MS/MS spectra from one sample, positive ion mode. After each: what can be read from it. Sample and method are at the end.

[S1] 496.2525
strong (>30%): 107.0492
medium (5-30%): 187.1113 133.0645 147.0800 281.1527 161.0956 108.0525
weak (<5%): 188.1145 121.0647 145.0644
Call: Tentatively OCC1OC(OC(CCc2ccc(O)cc2)CC(O)CCc2ccc(O)cc2)C(O)C(O)C1O or a related isomer (C25H34O9, [M+NH4]+). (p = 0.52). Retention 7.8 min.
Possible structures for C25H34O9 [M+NH4]+ (probability): OCC1OC(OC(CCc2ccc(O)cc2)CC(O)CCc2ccc(O)cc2)C(O)C(O)C1O 52%; OCC1OC(OC(CCc2ccc(O)cc2)C(O)CCCc2ccc(O)cc2)C(O)C(O)C1O 6%; not listed 42%
Peaks: 187.1113 C13H15O+; 161.0956 C11H13O+; 147.0800 C10H11O+; 133.0645 C9H9O+; 107.0492 C7H7O+

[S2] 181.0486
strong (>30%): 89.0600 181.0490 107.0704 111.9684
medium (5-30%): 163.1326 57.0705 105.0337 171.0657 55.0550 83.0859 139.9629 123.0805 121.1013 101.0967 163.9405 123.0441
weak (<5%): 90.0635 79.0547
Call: Best ion formula, uncertain: C9H9O4+. Retention 7.5 min.

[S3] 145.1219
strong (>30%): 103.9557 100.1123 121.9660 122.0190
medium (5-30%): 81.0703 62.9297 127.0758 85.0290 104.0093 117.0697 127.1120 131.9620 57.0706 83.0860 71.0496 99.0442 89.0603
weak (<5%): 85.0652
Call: C8H17O2+; most likely C8H16O2 as [M+H]+. No structure assigned. Much of the strong signal is not assigned to this ion. Retention 7.7 min.

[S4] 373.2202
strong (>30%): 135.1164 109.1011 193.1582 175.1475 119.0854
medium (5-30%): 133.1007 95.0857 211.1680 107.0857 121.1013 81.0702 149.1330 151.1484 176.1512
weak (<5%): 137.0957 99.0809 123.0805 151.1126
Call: C19H33O7+; most likely C19H32O7 as [M+H]+. No structure assigned. (p = 0.97). Retention 7.7 min.
Possible structures for C19H32O7 [M+H]+ (probability): CC1=CC(=O)CC(C)(C)C1CCC(C)OC1OC(CO)C(O)C(O)C1O 12%; not listed 88%
Peaks: 211.1680 C13H23O2+ (C6H10O5 lost); 193.1582 C13H21O+ (C6H12O6 lost); 175.1475 C13H19+ (C6H14O7 lost); 151.1484 C11H19+; 149.1330 C11H17+; 137.0957 C9H13O+; 135.1164 C10H15+; 133.1007 C10H13+; 123.0805 C8H11O+; 121.1013 C9H13+; 119.0854 C9H11+; 109.1011 C8H13+; 107.0857 C8H11+; 99.0809 C6H11O+; 95.0857 C7H11+; 81.0702 C6H9+

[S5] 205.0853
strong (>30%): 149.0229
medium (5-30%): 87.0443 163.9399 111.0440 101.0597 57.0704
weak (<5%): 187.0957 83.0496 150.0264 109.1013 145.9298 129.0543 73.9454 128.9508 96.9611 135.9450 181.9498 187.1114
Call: [M+H-H2O]+ of C12H14O4; best candidate, uncertain: Monobutyl phthalate, CCCCOC(=O)c1ccccc1C(=O)O. (p = 0.60). Retention 7.6 min.
Possible structures for C12H14O4 [M+H-H2O]+ (probability): Monobutyl phthalate, CCCCOC(=O)c1ccccc1C(=O)O 60%; not listed 40%
Peaks: 149.0229 C8H5O3+ (C4H8 lost); 111.0440 C6H7O2+ (C6H6O lost); 101.0597 C5H9O2+ (C7H4O lost); 87.0443 C4H7O2+ (C8H6O lost); 83.0496 C5H7O+ (C7H6O2 lost); 57.0704 C4H9+ (C8H4O3 lost)

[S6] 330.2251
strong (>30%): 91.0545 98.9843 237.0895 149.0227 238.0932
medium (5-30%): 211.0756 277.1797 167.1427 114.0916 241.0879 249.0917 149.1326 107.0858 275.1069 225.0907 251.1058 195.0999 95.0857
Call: Best ion formula, uncertain: C17H32NO5+. This scan alone may not settle the call. (p = 0.56). Retention 7.9 min.
Possible structures for C17H28O5 [M+NH4]+ (probability): Arteether, CCOC1OC2OC3(C)CCC4C(C)CCC(C1C)C24OO3 14%; not listed 86%
Peaks: 277.1797 C17H25O3+ (2 H2O + NH3 lost); 167.1427 C11H19O+ (C6H13NO4 lost); 149.1326 C11H17+ (C6H15NO5 lost); 149.0227 C8H5O3+ (C9H27NO2 lost); 114.0916 C6H12NO+; 107.0858 C8H11+; 95.0857 C7H11+; 91.0545 C7H7+

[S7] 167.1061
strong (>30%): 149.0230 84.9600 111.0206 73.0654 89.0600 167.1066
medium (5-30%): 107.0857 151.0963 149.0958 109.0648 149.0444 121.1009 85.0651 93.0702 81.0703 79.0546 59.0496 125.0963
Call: C10H15O2+; most likely C10H14O2 as [M+H]+. No structure assigned. Retention 7.8 min.

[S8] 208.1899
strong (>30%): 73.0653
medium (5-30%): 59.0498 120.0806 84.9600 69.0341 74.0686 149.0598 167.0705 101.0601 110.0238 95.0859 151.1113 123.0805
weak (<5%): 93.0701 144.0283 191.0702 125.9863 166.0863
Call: Best ion formula, uncertain: C10H26NO3+. (p = 0.68). Retention 7.7 min.
Peaks: 101.0601 C5H9O2+ (C5H17NO lost); 95.0859 C7H11+ (C3H15NO3 lost); 93.0701 C7H9+ (C3H17NO3 lost); 73.0653 C4H9O+ (C6H17NO2 lost); 69.0341 C4H5O+ (C6H21NO2 lost); 59.0498 C3H7O+ (C7H19NO2 lost)

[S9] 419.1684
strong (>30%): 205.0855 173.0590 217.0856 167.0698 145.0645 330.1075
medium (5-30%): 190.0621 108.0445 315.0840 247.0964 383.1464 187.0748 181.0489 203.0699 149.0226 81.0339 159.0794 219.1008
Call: Likely syringaresinol, COc1cc(C2OCC3C(c4cc(OC)c(O)c(OC)c4)OCC23)cc(OC)c1O (C22H26O8, [M+H]+). (p = 0.81). Retention 7.7 min.
Possible structures for C22H26O8 [M+H]+ (probability): syringaresinol, COc1cc(C2OCC3C(c4cc(OC)c(O)c(OC)c4)OCC23)cc(OC)c1O 81%; not listed 19%
Peaks: 247.0964 C14H15O4+ (C8H12O4 lost); 219.1008 C13H15O3+; 217.0856 C13H13O3+; 205.0855 C12H13O3+; 203.0699 C12H11O3+; 190.0621 C11H10O3+•; 187.0748 C12H11O2+; 181.0489 C9H9O4+; 173.0590 C11H9O2+; 167.0698 C9H11O3+; 159.0794 C11H11O+; 149.0226 C8H5O3+; 145.0645 C10H9O+; 81.0339 C5H5O+

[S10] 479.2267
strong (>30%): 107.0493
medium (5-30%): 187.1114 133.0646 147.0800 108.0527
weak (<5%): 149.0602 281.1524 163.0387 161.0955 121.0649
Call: Tentatively OCC1OC(OC(CCc2ccc(O)cc2)CC(O)CCc2ccc(O)cc2)C(O)C(O)C1O or a related isomer (C25H34O9, [M+H]+). (p = 0.61). Retention 7.8 min.
Possible structures for C25H34O9 [M+H]+ (probability): OCC1OC(OC(CCc2ccc(O)cc2)CC(O)CCc2ccc(O)cc2)C(O)C(O)C1O 61%; OCC1OC(OC(CCCCc2ccc(O)c(O)c2)CCc2ccc(O)cc2)C(O)C(O)C1O 5%; not listed 34%
Peaks: 187.1114 C13H15O+; 147.0800 C10H11O+; 133.0646 C9H9O+; 107.0493 C7H7O+

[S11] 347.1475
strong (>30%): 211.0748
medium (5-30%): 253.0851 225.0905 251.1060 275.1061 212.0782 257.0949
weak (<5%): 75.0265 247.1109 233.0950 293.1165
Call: Tentatively Oc1ccc2cc1-c1cc(ccc1O)CC(O)C(O)CC(O)C(O)C2 or a related isomer (C19H22O6, [M+H]+). (p = 0.50). Retention 7.6 min.
Possible structures for C19H22O6 [M+H]+ (probability): Oc1ccc2cc1-c1cc(ccc1O)CC(O)C(O)CC(O)C(O)C2 35%; Oc1ccc2cc1-c1cc(ccc1O)CC(O)C(O)C(O)CC(O)C2 11%; not listed 54%
Peaks: 275.1061 C19H15O2+ (H8O4 lost); 257.0949 C19H13O+ (H10O5 lost); 253.0851 C16H13O3+ (C3H10O3 lost); 251.1060 C17H15O2+ (C2H8O4 lost); 225.0905 C15H13O2+ (C4H10O4 lost); 211.0748 C14H11O2+ (C5H12O4 lost)

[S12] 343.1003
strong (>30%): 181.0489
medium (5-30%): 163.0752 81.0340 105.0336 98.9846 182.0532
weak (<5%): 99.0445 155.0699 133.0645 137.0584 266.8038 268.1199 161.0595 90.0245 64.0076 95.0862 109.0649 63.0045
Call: Tentatively COc1cc(C(=O)OCC2OC(O)C(O)C(O)C2O)cc(OC)c1O or a related isomer (C15H20O10, [M+H-H2O]+). (p = 0.70). Retention 7.9 min.
Possible structures for C15H20O10 [M+H-H2O]+ (probability): COc1cc(C(=O)OCC2OC(O)C(O)C(O)C2O)cc(OC)c1O 70%; not listed 30%
Peaks: 181.0489 C9H9O4+ (C6H10O5 lost); 163.0752 C10H11O2+ (C5H8O7 lost); 105.0336 C7H5O+; 99.0445 C5H7O2+; 81.0340 C5H5O+

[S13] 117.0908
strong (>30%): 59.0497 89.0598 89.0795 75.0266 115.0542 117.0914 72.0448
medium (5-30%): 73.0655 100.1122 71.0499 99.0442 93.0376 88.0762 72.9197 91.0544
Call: Composition C6H13O2+; not identified further. Retention 7.8 min.

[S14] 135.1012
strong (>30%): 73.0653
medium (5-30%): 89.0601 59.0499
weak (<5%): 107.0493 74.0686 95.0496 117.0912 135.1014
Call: Likely 2-(2-Ethoxyethoxy)ethanol, CCOCCOCCO (C6H14O3, [M+H]+). Likely class: Organooxygen compounds. (p = 0.80). Retention 7.7 min.
Possible structures for C6H14O3 [M+H]+ (probability): 2-(2-Ethoxyethoxy)ethanol, CCOCCOCCO 80%; not listed 20%
Peaks: 135.1014 C6H15O3+ (precursor); 89.0601 C4H9O2+ (C2H6O lost); 73.0653 C4H9O+ (C2H6O2 lost); 59.0499 C3H7O+ (C3H8O2 lost)

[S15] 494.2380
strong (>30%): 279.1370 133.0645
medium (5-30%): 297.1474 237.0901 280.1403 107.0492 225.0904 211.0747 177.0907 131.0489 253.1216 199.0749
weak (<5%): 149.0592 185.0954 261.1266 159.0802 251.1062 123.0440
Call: C25H36NO9+; most likely C25H32O9 as [M+NH4]+. No structure assigned. (p = 0.95). Retention 7.6 min.
Peaks: 297.1474 C19H21O3+ (C6H15NO6 lost); 253.1216 C17H17O2+; 237.0901 C16H13O2+; 225.0904 C15H13O2+; 211.0747 C14H11O2+; 199.0749 C13H11O2+; 177.0907 C11H13O2+; 133.0645 C9H9O+; 131.0489 C9H7O+; 107.0492 C7H7O+

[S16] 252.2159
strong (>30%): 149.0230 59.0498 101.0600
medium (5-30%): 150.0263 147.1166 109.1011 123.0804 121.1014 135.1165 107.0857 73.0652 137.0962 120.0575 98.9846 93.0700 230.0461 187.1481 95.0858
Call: Formula: undetermined. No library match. Retention 7.9 min.

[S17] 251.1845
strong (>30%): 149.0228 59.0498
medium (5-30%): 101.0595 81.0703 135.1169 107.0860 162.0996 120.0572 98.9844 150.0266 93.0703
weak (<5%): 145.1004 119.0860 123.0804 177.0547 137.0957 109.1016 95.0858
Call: Best ion formula, uncertain: C12H27O5+. (p = 0.66). Retention 7.8 min.
Possible structures for C12H26O5 [M+H]+ (probability): Tetrapropylene glycol, CC(O)COC(C)COC(C)COC(C)CO 9%; CC(O)COC(C)COCC(C)OCC(C)O 9%; CC(C)C(C)(C)OOOOOC(C)(C)C(C)C 3%; not listed 79%
Peaks: 135.1169 C10H15+ (C2H12O5 lost); 119.0860 C9H11+ (C3H16O5 lost); 107.0860 C8H11+ (C4H16O5 lost); 101.0595 C5H9O2+ (C7H18O3 lost); 93.0703 C7H9+ (C5H18O5 lost); 81.0703 C6H9+ (C6H18O5 lost); 59.0498 C3H7O+ (C9H20O4 lost)

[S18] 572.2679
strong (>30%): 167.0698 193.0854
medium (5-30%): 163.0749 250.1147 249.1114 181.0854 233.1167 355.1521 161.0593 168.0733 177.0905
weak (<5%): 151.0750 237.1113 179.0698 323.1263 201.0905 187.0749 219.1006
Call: Tentatively Ssioriside, COc1cc(CC(CO)C(COC2OCC(O)C(O)C2O)Cc2cc(OC)c(O)c(OC)c2)cc(OC)c1O or a related isomer (C27H38O12, [M+NH4]+). (p = 0.68). Retention 7.6 min.
Possible structures for C27H38O12 [M+NH4]+ (probability): Ssioriside, COc1cc(CC(CO)C(COC2OCC(O)C(O)C2O)Cc2cc(OC)c(O)c(OC)c2)cc(OC)c1O 68%; not listed 32%
Peaks: 249.1114 C14H17O4+; 237.1113 C13H17O4+; 233.1167 C14H17O3+; 193.0854 C11H13O3+; 181.0854 C10H13O3+; 179.0698 C10H11O3+; 177.0905 C11H13O2+; 167.0698 C9H11O3+; 163.0749 C10H11O2+; 161.0593 C10H9O2+; 151.0750 C9H11O2+

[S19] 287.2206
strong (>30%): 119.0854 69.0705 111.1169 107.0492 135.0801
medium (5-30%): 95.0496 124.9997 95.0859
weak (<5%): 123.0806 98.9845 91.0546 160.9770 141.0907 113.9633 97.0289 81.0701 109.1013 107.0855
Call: Likely 2,2,4-Trimethyl-1,3-pentadienol diisobutyrate, CC(C)C(=O)OCC(C)(C)C(OC(=O)C(C)C)C(C)C (C16H30O4, [M+H]+). (p = 0.80). Retention 7.6 min.
Possible structures for C16H30O4 [M+H]+ (probability): 2,2,4-Trimethyl-1,3-pentadienol diisobutyrate, CC(C)C(=O)OCC(C)(C)C(OC(=O)C(C)C)C(C)C 80%; not listed 20%
Peaks: 135.0801 C9H11O+ (C7H20O3 lost); 123.0806 C8H11O+ (C8H20O3 lost); 119.0854 C9H11+ (C7H20O4 lost); 111.1169 C8H15+ (C8H16O4 lost); 107.0492 C7H7O+ (C9H24O3 lost); 95.0859 C7H11+ (C9H20O4 lost); 95.0496 C6H7O+ (C10H24O3 lost); 69.0705 C5H9+

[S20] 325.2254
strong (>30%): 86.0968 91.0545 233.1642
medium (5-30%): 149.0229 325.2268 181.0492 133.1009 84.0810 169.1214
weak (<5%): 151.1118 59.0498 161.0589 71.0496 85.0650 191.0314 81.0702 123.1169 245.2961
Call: Likely Denatonium, CC[N+](CC)(CC(=O)Nc1c(C)cccc1C)Cc1ccccc1 (C21H29N2O, [M]+). (p = 0.88). Retention 7.8 min.
Possible structures for C21H29N2O [M]+ (probability): Denatonium, CC[N+](CC)(CC(=O)Nc1c(C)cccc1C)Cc1ccccc1 88%; not listed 12%
Peaks: 325.2268 C21H29N2O+ (precursor); 233.1642 C14H21N2O+ (C7H8 lost); 151.1118 C10H15O+ (C11H14N2 lost); 133.1009 C10H13+ (C11H16N2O lost); 91.0545 C7H7+ benzyl/tropylium; 86.0968 C5H12N+; 84.0810 C5H10N+

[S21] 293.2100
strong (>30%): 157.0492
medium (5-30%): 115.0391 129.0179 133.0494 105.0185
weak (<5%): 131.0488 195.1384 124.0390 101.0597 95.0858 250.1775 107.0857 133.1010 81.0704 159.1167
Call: Best ion formula, uncertain: C18H29O3+. This scan alone may not settle the call. Much of the strong signal is not assigned to this ion. Retention 7.8 min.

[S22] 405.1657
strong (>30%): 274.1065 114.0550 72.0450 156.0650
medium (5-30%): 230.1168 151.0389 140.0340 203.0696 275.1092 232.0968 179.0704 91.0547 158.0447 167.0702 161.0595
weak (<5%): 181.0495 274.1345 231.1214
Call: By mass alone: 140.0340 C6H6NO3+, 114.0550 C5H8NO2+, 91.0547 C7H7+, 72.0450 C3H6NO+. Formula candidates: C20H25N2O7+ (score 0.11, explains 91%). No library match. Retention 7.9 min.

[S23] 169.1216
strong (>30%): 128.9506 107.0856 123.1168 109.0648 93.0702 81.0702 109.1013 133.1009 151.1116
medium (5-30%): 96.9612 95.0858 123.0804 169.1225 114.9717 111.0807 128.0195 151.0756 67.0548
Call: C10H17O2+; most likely C10H16O2 as [M+H]+. No structure assigned. (p = 0.96). Retention 7.8 min.
Peaks: 169.1225 C10H17O2+ (precursor); 151.1116 C10H15O+ (H2O lost); 133.1009 C10H13+ (2 H2O lost); 123.1168 C9H15+ (CH2O2 lost); 123.0804 C8H11O+ (C2H6O lost); 111.0807 C7H11O+ (C3H6O lost); 109.1013 C8H13+ (C2H4O2 lost); 109.0648 C7H9O+ (C3H8O lost); 107.0856 C8H11+ (C2H6O2 lost); 95.0858 C7H11+ (C3H6O2 lost); 93.0702 C7H9+ (C3H8O2 lost); 81.0702 C6H9+ (C4H8O2 lost); 67.0548 C5H7+ (C5H10O2 lost)

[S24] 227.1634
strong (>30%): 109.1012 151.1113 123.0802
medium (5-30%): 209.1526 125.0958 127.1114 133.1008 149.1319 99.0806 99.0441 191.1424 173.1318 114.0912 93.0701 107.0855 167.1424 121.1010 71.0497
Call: C13H23O3+; most likely C13H22O3 as [M+H]+. No structure assigned. (p = 0.90). Retention 7.6 min.
Possible structures for C13H22O3 [M+H]+ (probability): 6,6-dimethyl-2,5,10-undecanetrione, CC(=O)CCCC(C)(C)C(=O)CCC(C)=O 19%; not listed 81%
Peaks: 209.1526 C13H21O2+ (H2O lost); 191.1424 C13H19O+ (2 H2O lost); 173.1318 C13H17+ (3 H2O lost); 167.1424 C11H19O+ (C2H4O2 lost); 151.1113 C10H15O+ (C3H8O2 lost); 149.1319 C11H17+ (C2H6O3 lost); 133.1008 C10H13+ (C3H10O3 lost); 127.1114 C8H15O+ (C5H8O2 lost); 125.0958 C8H13O+ (C5H10O2 lost); 123.0802 C8H11O+ (C5H12O2 lost); 121.1010 C9H13+ (C4H10O3 lost); 109.1012 C8H13+ (C5H10O3 lost); 107.0855 C8H11+ (C5H12O3 lost); 99.0806 C6H11O+ (C7H12O2 lost); 99.0441 C5H7O2+ (C8H16O lost); 93.0701 C7H9+ (C6H14O3 lost); 71.0497 C4H7O+ (C9H16O2 lost)

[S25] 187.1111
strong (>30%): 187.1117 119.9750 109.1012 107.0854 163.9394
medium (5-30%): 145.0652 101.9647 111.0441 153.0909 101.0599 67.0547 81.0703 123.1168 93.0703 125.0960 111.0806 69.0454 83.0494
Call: Best ion formula, uncertain: C13H15O+. This scan alone may not settle the call. Retention 7.8 min.

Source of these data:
Listed for the study as a whole: Bacteria, Fungi
Acquired on: Q Exactive Plus
Sample: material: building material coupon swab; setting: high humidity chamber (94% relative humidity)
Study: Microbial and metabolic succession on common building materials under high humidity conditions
